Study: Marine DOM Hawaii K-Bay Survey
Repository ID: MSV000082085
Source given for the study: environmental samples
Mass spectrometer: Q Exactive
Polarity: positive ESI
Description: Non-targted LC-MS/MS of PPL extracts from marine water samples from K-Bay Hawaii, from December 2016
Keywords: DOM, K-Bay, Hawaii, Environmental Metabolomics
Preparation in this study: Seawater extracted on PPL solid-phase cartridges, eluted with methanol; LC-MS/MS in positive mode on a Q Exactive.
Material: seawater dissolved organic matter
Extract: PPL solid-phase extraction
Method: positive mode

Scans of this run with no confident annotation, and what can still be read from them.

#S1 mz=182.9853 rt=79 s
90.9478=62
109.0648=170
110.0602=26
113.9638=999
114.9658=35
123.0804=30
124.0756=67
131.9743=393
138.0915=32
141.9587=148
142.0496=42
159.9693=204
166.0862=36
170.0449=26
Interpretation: Likely inorganic or metal-containing ion. (p = 0.80)

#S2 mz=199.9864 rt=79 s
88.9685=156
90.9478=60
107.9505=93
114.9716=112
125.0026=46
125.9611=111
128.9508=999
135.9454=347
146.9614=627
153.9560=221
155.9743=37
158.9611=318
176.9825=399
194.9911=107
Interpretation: Likely inorganic or metal-containing ion. (p = 0.80)

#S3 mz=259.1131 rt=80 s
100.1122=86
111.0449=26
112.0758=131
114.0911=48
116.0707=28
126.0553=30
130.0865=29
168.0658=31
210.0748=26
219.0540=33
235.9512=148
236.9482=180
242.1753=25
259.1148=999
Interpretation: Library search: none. No confident formula. Fragments with one fitting formula: 116.0707 C5H10NO2+, 111.0449 C6H7O2+, 100.1122 C6H14N+.

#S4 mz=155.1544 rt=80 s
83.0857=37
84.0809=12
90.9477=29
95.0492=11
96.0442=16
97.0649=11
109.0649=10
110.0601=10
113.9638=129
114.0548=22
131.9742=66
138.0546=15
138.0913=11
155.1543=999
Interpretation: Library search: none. No confident formula. Fragments with one fitting formula: 84.0809 C5H10N+, 83.0857 C6H11+.

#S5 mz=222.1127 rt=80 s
87.0441=62 = C4H7O2+
91.0543=65 = C7H7+
119.0492=310 = C8H7O+
135.0446=106 = C8H7O2+ (loss of C4H9NO)
149.0235=574 = C8H5O3+ (loss of C4H11N)
163.0389=168 = C9H7O3+ (loss of C3H9N)
176.9809=290
177.0547=136 = C10H9O3+ (loss of C2H7N)
178.1226=287 = C11H16NO+ (loss of CO2)
194.9910=70
199.9965=263
204.1020=65 = C12H14NO2+ (loss of H2O)
205.0960=118
222.1125=999 = precursor
Interpretation: Best ion formula, uncertain: C12H16NO3+. (p = 0.69)

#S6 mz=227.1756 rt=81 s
90.9765=47
100.1121=999 = C6H14N+
101.1152=74
128.9507=66
146.9615=57
163.9402=231
181.9508=121
182.0811=46
185.9272=42
186.9565=54
203.9386=144
208.9424=109
209.1650=369 = C12H21N2O+ (loss of H2O)
227.1755=534 = precursor
Interpretation: C12H23N2O2+; most likely C12H22N2O2 as [M+H]+. No structure assigned. (p = 0.79)

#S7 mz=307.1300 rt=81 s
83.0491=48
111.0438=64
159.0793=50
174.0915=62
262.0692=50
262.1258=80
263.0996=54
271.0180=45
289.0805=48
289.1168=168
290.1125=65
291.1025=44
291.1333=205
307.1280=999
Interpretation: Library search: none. No confident formula.

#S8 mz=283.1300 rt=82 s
89.0597=376 = C4H9O2+
121.0649=94 = C8H9O+
127.0389=311 = C6H7O3+
133.0858=357 = C6H13O3+
166.0861=98 = C9H12NO2+
192.0655=82 = C10H10NO3+ (loss of C3H9NO2)
224.0932=82 = C11H14NO4+ (loss of C2H5NO)
238.1060=101 = C12H16NO4+ (loss of CH3NO)
239.1490=341
248.0924=220 = C13H14NO4+ (loss of H2O + NH3)
265.0853=92
265.1177=274 = C13H17N2O4+ (loss of H2O)
266.1031=352 = C13H16NO5+ (loss of NH3)
283.1283=999 = precursor
Interpretation: Best ion formula, uncertain: C13H19N2O5+. (p = 0.74)
